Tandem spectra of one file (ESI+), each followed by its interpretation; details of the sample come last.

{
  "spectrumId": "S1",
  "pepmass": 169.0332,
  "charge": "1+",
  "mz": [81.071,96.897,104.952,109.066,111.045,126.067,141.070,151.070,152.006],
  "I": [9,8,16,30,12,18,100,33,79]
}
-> Tentative composition C3H6N4NaO3+. RT 466 s.

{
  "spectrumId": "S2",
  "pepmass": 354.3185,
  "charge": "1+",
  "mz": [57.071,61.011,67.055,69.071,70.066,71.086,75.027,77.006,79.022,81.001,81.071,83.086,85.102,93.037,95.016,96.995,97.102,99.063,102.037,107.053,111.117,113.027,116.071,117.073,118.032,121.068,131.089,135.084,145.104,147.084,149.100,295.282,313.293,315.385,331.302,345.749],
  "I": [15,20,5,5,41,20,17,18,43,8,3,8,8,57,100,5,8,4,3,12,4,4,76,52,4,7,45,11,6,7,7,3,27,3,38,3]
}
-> By mass alone: 116.071 C5H10NO2+, 97.102 C7H13+, 85.102 C6H13+, 83.086 C6H11+. RT 472 s.

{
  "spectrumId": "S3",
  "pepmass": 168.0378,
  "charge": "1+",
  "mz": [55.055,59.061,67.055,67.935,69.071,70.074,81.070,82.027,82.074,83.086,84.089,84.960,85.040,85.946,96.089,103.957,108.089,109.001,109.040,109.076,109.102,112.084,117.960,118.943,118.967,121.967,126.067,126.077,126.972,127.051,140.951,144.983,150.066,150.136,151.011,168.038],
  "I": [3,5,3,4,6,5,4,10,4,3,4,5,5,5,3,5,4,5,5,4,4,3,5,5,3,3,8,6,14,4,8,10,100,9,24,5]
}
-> Neutral losses: NH3 to 151.011. RT 473 s.

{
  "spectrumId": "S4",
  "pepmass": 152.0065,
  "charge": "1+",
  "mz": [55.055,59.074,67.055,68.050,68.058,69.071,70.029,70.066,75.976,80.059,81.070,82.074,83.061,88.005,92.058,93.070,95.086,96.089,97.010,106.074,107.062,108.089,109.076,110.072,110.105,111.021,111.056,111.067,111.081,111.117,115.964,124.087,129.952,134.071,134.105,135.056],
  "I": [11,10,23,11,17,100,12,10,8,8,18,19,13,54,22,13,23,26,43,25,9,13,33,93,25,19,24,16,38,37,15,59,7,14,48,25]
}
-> Tentative composition C3H3N3NaO3+. Another ion of the same compound would help confirm this. Much of the strong signal is not assigned to this ion. RT 473 s.

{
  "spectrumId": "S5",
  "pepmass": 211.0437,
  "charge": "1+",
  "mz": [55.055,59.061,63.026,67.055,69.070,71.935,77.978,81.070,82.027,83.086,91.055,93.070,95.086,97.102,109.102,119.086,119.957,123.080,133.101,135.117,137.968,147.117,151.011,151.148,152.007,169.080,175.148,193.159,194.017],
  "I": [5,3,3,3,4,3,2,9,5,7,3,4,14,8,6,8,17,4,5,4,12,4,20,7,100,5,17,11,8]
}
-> Candidate ion formulas, none certain: C6H16BrN2O+ (42% of fragment height). By mass alone: 119.086 C9H11+, 81.070 C6H9+. RT 477 s.

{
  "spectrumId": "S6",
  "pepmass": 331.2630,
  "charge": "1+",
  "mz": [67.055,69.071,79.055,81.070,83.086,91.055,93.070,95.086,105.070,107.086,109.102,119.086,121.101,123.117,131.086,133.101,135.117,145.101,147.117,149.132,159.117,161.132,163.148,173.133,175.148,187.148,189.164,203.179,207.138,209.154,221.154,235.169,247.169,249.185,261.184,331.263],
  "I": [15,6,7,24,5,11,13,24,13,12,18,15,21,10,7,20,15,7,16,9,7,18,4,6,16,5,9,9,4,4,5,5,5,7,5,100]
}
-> A weak lead: FA 22:4;O, C22H36O3, [M+H-H2O]+. RT 477 s.
Peaks: 67.055 C5H7+; 69.071 C5H9+; 79.055 C6H7+; 81.070 C6H9+; 83.086 C6H11+; 91.055 C7H7+; 93.070 C7H9+; 95.086 C7H11+; 105.070 C8H9+; 107.086 C8H11+; 109.102 C8H13+; 119.086 C9H11+; 121.101 C9H13+; 123.117 C9H15+; 131.086 C10H11+; 133.101 C10H13+; 135.117 C10H15+; 145.101 C11H13+; 147.117 C11H15+; 149.132 C11H17+; 159.117 C12H15+; 161.132 C12H17+; 163.148 C12H19+; 173.133 C13H17+; 175.148 C13H19+; 187.148 C14H19+; 189.164 C14H21+; 203.179 C15H23+; 207.138 C13H19O2+; 209.154 C13H21O2+; 221.154 C14H21O2+; 235.169 C15H23O2+; 247.169 C16H23O2+; 249.185 C16H25O2+; 261.184 C17H25O2+; 331.263 C22H35O2+ precursor

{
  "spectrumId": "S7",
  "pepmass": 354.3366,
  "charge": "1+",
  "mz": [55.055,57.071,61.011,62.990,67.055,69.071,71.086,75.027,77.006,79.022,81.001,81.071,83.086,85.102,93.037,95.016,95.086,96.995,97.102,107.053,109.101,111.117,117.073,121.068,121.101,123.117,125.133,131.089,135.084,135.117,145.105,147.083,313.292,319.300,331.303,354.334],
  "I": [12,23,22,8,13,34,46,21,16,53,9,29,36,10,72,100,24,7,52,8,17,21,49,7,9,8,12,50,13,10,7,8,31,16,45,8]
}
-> Tentative composition C22H44NO2+. Much of the strong signal is not assigned to this ion. RT 478 s.

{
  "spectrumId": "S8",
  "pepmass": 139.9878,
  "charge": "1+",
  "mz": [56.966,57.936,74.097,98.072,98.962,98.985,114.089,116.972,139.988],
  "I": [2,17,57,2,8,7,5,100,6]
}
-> Likely inorganic or metal-containing ion. RT 480 s.

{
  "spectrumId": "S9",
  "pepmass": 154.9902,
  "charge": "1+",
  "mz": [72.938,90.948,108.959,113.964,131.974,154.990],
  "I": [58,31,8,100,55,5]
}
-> Likely inorganic or metal-containing ion. RT 484 s.

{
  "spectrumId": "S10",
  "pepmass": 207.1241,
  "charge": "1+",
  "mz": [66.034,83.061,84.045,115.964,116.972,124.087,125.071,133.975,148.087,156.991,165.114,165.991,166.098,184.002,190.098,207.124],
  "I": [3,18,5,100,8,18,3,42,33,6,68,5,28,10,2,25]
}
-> Composition C10H15N4O+; not identified further. RT 487 s.
Peaks: 83.061 C4H7N2+; 84.045 C4H6NO+; 124.087 C6H10N3+; 148.087 C8H10N3+; 165.114 C8H13N4+; 166.098 C8H12N3O+; 207.124 C10H15N4O+ precursor

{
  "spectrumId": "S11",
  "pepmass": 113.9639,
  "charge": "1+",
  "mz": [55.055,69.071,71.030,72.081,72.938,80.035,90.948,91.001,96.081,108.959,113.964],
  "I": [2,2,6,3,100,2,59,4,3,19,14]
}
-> Likely iron adduct ion: FeC2H4NO+. RT 490 s.

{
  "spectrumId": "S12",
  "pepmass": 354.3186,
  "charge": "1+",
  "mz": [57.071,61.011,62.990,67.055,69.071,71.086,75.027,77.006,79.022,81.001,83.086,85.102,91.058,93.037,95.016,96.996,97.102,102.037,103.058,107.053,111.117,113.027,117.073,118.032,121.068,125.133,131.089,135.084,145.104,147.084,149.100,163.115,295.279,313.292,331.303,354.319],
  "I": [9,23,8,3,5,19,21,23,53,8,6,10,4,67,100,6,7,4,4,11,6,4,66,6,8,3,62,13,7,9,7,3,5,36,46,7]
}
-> By mass alone: 111.117 C8H15+, 97.102 C7H13+, 85.102 C6H13+. RT 492 s.

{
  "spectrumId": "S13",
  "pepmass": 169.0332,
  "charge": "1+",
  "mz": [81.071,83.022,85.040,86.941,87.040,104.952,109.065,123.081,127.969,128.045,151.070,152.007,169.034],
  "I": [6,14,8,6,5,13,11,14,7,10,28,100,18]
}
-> [M+Na]+ of C3H6N4O3, probably Triuret, NC(=O)NC(=O)NC(N)=O. RT 493 s.
Peaks: 85.040 C3H5N2O+; 152.007 C3H3N3NaO3+; 169.034 C3H6N4NaO3+ precursor
Chance of each structure for C3H6N4O3 [M+Na]+: Triuret, NC(=O)NC(=O)NC(N)=O 0.76; something else 0.24

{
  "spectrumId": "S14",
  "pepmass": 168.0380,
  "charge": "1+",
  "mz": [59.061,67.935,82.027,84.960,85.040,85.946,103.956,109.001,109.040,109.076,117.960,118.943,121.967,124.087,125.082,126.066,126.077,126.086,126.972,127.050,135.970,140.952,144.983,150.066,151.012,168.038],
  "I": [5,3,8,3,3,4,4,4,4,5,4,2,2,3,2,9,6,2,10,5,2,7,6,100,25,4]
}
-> Neutral losses: NH3 to 151.012. RT 493 s.

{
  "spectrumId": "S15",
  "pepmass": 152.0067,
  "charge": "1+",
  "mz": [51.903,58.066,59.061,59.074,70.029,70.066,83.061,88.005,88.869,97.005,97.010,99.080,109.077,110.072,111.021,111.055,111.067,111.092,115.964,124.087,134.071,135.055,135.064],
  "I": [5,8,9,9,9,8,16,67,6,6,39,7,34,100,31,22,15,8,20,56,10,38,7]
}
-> Composition C3H3N3NaO3+; not identified further. Another ion of the same compound would help confirm this. RT 493 s.

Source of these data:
Organism or sample type: Mus musculus
Instrument: Q Exactive
Study design: Serum from mice infected with lymphocytic choriomeningitis virus (LCMV) was profiled by untargeted LC-MS/MS. Runs include infected serum samples plus blanks, washes and standard mixes.
Preparation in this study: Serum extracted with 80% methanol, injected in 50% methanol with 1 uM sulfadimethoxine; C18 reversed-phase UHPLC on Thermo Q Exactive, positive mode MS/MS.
Material: blood serum
Extract: 80% methanol
Treatment: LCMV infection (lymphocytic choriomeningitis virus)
Method: C18 RP UHPLC, Q Exactive, positive mode
Title: Lab Serum Samples 11122019
